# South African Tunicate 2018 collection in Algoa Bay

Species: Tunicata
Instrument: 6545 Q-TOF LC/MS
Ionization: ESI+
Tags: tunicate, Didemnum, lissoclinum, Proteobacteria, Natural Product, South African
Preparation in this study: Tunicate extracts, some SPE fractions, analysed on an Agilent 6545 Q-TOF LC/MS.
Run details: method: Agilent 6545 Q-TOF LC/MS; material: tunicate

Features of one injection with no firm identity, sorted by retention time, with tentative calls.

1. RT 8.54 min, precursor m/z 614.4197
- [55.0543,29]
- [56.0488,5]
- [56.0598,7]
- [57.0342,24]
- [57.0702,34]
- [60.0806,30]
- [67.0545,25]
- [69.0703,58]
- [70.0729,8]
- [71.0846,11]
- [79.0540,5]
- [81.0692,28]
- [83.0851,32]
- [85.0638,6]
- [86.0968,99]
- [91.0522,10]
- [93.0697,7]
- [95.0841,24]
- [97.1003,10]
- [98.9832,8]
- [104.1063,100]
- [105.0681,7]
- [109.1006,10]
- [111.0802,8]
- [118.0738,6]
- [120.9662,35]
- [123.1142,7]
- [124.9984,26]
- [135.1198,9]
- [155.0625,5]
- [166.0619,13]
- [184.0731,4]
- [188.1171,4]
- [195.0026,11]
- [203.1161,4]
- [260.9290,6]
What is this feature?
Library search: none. No confident formula. Low-mass fragments fit 109.1006 C8H13+, 104.1063 C5H14NO+, 97.1003 C7H13+, 93.0697 C7H9+, 86.0968 C5H12N+, 83.0851 C6H11+, 81.0692 C6H9+, 79.0540 C6H7+, 71.0846 C5H11+, 69.0703 C5H9+, 67.0545 C5H7+, 60.0806 C3H10N+, 57.0702 C4H9+, 57.0342 C3H5O+, 56.0488 C3H6N+, 55.0543 C4H7+. Possible markers: 104.1063 (choline).

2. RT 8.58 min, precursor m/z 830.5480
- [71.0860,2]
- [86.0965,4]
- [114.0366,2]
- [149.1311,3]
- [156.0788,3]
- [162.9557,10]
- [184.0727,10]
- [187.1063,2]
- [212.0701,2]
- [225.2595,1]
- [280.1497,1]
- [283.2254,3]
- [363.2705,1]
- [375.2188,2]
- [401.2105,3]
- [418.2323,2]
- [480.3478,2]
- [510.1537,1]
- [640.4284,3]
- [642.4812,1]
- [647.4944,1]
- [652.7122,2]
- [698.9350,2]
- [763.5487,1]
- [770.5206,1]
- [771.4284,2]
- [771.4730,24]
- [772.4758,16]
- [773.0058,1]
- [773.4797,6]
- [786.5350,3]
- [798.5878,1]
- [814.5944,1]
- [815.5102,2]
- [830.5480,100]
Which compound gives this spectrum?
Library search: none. No confident formula. Neutral losses: C3H9N to 771.4730. Low-mass fragments fit 86.0965 C5H12N+, 71.0860 C5H11+.

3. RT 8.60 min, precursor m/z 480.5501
- [55.0543,7] = C4H7+
- [57.0700,100] = C4H9+
- [58.0650,6] = C3H8N+
- [60.0804,14] = C3H10N+
- [67.0536,9]
- [71.0856,38] = C5H11+
- [72.0799,8] = C4H10N+
- [85.1010,30] = C6H13+
- [86.0969,39] = C5H12N+
- [92.0584,5]
- [93.0696,13]
- [97.1010,4] = C7H13+
- [104.1062,47]
- [105.1104,8]
- [110.1043,8]
- [161.0691,5]
- [166.0630,8]
- [184.0732,16]
- [186.1265,6]
- [247.0903,6]
- [380.3901,5]
- [480.5495,76] = C33H70N+ precursor
What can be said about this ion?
Ion formula probably C33H70N+. Class: Organonitrogen compounds.

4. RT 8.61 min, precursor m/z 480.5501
- [53.0389,5]
- [55.0550,18] = C4H7+
- [57.0701,100] = C4H9+
- [59.0717,8]
- [60.0806,25] = C3H10N+
- [69.0327,5]
- [69.0706,7] = C5H9+
- [71.0717,6]
- [71.0855,9] = C5H11+
- [72.0876,9]
- [81.0688,16]
- [83.0859,9] = C6H11+
- [85.1012,7] = C6H13+
- [86.0967,58] = C5H12N+
- [87.0996,9]
- [94.0631,5]
- [96.0803,5]
- [98.9839,13]
- [104.1061,33]
- [105.1107,8]
- [124.9996,27]
- [135.1064,6]
- [161.1201,5]
- [167.0478,7]
- [173.0929,4]
- [192.9443,6]
- [233.1331,8]
- [272.2368,4]
- [422.0587,5]
Which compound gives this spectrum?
Ion formula probably C33H70N+. Class: Organonitrogen compounds.

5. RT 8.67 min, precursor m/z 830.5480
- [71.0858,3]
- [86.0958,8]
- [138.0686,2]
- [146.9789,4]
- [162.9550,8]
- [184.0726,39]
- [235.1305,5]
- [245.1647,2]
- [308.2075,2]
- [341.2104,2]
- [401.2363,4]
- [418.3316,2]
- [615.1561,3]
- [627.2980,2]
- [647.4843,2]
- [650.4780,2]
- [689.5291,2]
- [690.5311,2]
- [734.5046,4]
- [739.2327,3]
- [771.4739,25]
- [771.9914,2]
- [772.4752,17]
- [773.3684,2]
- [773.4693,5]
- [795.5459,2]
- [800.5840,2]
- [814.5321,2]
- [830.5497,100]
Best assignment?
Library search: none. No confident formula. Neutral losses: C3H9N to 771.4739. Low-mass fragments fit 86.0958 C5H12N+, 71.0858 C5H11+.

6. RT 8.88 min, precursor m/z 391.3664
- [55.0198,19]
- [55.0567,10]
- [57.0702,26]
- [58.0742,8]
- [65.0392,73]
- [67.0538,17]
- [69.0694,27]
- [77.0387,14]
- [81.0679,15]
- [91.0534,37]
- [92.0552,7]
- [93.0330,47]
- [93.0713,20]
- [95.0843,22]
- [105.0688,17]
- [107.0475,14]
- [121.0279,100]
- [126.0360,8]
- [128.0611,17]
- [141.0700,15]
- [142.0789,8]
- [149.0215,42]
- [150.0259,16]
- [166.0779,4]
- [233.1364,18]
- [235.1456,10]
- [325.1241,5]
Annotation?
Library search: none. No confident formula. Low-mass fragments fit 141.0700 C11H9+, 105.0688 C8H9+, 91.0534 C7H7+, 77.0387 C6H5+, 69.0694 C5H9+, 67.0538 C5H7+, 65.0392 C5H5+, 57.0702 C4H9+. Possible markers: 91.0534 (benzyl or tropylium).

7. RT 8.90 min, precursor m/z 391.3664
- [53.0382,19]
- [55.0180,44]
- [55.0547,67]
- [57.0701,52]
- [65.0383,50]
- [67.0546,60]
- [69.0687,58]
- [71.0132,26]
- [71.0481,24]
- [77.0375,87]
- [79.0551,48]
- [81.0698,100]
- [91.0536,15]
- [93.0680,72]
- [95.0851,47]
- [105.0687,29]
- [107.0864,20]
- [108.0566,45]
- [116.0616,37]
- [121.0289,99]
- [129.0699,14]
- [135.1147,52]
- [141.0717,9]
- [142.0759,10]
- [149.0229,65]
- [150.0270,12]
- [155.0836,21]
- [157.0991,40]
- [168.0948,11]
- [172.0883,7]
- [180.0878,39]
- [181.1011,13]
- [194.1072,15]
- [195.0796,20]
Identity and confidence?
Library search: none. No confident formula. Low-mass fragments fit 129.0699 C10H9+, 95.0851 C7H11+, 91.0536 C7H7+, 81.0698 C6H9+, 77.0375 C6H5+, 71.0132 C3H3O2+, 67.0546 C5H7+, 65.0383 C5H5+, 57.0701 C4H9+, 55.0547 C4H7+, 55.0180 C3H3O+, 53.0382 C4H5+. Possible markers: 91.0536 (benzyl or tropylium).

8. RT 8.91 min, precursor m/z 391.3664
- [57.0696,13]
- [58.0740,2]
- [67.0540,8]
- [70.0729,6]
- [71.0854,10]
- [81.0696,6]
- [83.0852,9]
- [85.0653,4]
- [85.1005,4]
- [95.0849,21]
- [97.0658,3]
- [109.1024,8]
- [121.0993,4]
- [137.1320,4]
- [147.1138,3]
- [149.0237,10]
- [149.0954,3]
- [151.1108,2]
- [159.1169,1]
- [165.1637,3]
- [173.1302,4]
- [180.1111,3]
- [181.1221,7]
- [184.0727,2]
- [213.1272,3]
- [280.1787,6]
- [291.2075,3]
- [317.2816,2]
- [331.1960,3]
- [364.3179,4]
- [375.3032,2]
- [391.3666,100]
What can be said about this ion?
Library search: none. No confident formula. Low-mass fragments fit 165.1637 C12H21+, 159.1169 C12H15+, 137.1320 C10H17+, 95.0849 C7H11+, 85.1005 C6H13+, 85.0653 C5H9O+, 83.0852 C6H11+, 81.0696 C6H9+, 71.0854 C5H11+, 67.0540 C5H7+, 57.0696 C4H9+.

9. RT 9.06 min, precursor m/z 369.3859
- [55.0553,15]
- [57.0699,100] = C4H9+
- [67.0528,4]
- [69.0704,8] = C5H9+
- [71.0861,11] = C5H11+
- [115.0546,5]
- [158.0979,7]
- [171.0266,4]
What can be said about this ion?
Likely formula C23H48N2O ([M+H]+, ion C23H49N2O+).
Ranked candidates for C23H48N2O [M+H]+: 1-octyl-3-tetradecylurea, CCCCCCCCCCCCCCNC(=O)NCCCCCCCC 0.16; none of these 0.84

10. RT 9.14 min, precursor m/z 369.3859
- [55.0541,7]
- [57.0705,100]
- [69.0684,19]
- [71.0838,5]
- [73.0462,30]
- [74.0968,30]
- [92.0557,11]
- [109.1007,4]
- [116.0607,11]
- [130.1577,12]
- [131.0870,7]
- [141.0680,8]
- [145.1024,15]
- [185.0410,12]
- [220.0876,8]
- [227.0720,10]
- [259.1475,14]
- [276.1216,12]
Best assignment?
Composition C23H49N2O+; not identified further. A better scan would help confirm this.

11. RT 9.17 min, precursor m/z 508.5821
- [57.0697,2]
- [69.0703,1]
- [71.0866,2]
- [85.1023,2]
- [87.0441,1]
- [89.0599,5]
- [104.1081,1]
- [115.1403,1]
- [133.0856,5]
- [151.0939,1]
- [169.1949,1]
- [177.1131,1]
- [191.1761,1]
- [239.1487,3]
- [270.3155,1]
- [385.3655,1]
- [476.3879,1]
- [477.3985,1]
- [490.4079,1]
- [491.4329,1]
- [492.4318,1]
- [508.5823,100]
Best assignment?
Composition C35H74N+; not identified further. A better scan would help confirm this.

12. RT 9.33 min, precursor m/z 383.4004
- [57.0700,8] = C4H9+
- [71.0854,6] = C5H11+
- [85.1008,3] = C6H13+
- [144.1749,5] = C9H22N+
- [158.1900,5] = C10H24N+
- [172.2058,19] = C11H26N+
- [173.2089,2]
- [186.2212,18] = C12H28N+
- [187.2253,3]
- [200.2373,3] = C13H30N+
- [214.2521,3] = C14H32N+
- [215.2552,1]
- [383.4002,100] = C24H51N2O+ precursor
Identity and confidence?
Ion formula probably C24H51N2O+.
Ranked candidates for C24H50N2O [M+H]+: 1-dodecyl-3-undecylurea, CCCCCCCCCCCCNC(=O)NCCCCCCCCCCC 0.43; none of these 0.57

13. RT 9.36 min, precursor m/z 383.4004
- [55.0543,4] = C4H7+
- [57.0703,100] = C4H9+
- [58.0729,9]
- [69.0702,8] = C5H9+
- [71.0857,39] = C5H11+
- [85.1008,18] = C6H13+
What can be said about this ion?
Likely formula C24H50N2O ([M+H]+, ion C24H51N2O+).
Ranked candidates for C24H50N2O [M+H]+: tricosylurea, CCCCCCCCCCCCCCCCCCCCCCCNC(N)=O 0.12; 21-methyldocosylurea, CC(C)CCCCCCCCCCCCCCCCCCCCNC(N)=O 0.04; none of these 0.84

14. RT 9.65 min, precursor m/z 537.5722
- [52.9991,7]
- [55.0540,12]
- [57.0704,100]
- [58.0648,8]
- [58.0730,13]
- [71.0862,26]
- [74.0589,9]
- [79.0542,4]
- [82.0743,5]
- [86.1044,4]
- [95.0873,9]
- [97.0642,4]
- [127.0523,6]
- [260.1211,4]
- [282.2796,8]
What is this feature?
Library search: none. Candidate ion formulas, none certain: C35H73N2O+ (score 0.46, explains 55%). Low-mass fragments fit 71.0862 C5H11+, 58.0648 C3H8N+, 57.0704 C4H9+, 55.0540 C4H7+.

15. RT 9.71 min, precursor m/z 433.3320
- [51.9939,8]
- [57.0706,100] = C4H9+
- [69.0531,5]
- [71.0864,28]
- [83.0597,8]
- [93.0327,47] = C6H5O+
- [95.0860,15] = C7H11+
- [121.0271,48]
- [149.0229,81] = C8H5O3+
- [150.0273,32]
- [214.1295,7]
Identity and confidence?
Likely formula C27H44O4 ([M+H]+, ion C27H45O4+). Class: Benzene and substituted derivatives.
Ranked candidates for C27H44O4 [M+H]+: CC(C)CCCCCCCCOC(=O)c1ccccc1C(=O)OCCCCCC(C)C 0.17; CC(C)CCCCCCCOC(=O)c1ccccc1C(=O)OCCCCCCC(C)C 0.14; 2-O-decyl 1-O-nonyl benzene-1,2-dicarboxylate, CCCCCCCCCCOC(=O)c1ccccc1C(=O)OCCCCCCCCC 0.10; 2-O-(8-methylnonyl) 1-O-nonyl benzene-1,2-dicarboxylate, CCCCCCCCCOC(=O)c1ccccc1C(=O)OCCCCCCCC(C)C 0.05; none of these 0.54

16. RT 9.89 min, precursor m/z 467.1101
- [55.0541,6] = C4H7+
- [57.0701,100] = C4H9+
- [58.9324,5]
- [59.9897,17]
- [72.0798,8] = C4H10N+
- [81.0556,4]
- [85.9421,10]
- [91.0530,5]
- [99.9588,11]
- [112.9781,6] = C5H2ClO+
- [113.9867,7] = C2H6Cl2N+
- [125.9742,4]
- [131.9312,4]
- [133.9444,5]
- [134.8754,5]
- [136.1127,7]
- [139.9882,12]
- [140.1430,6] = C9H18N+
- [142.0053,16] = C6H5ClNO+
- [145.9463,17]
- [157.9478,5]
- [159.9624,5]
- [173.9761,4]
- [183.0435,4] = C12H7O2+
- [185.9766,7]
- [187.9942,9]
- [197.9758,8]
- [199.9929,32]
- [202.0091,5]
What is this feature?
[M+H]+ of C23H22Cl2F2N2O2; best candidate, uncertain: CC(C)(C)CC1NC(C(=O)O)C(c2cccc(Cl)c2F)C1(C#N)c1ccc(Cl)cc1F.
Ranked candidates for C23H22Cl2F2N2O2 [M+H]+: CC(C)(C)CC1NC(C(=O)O)C(c2cccc(Cl)c2F)C1(C#N)c1ccc(Cl)cc1F 0.68; none of these 0.32
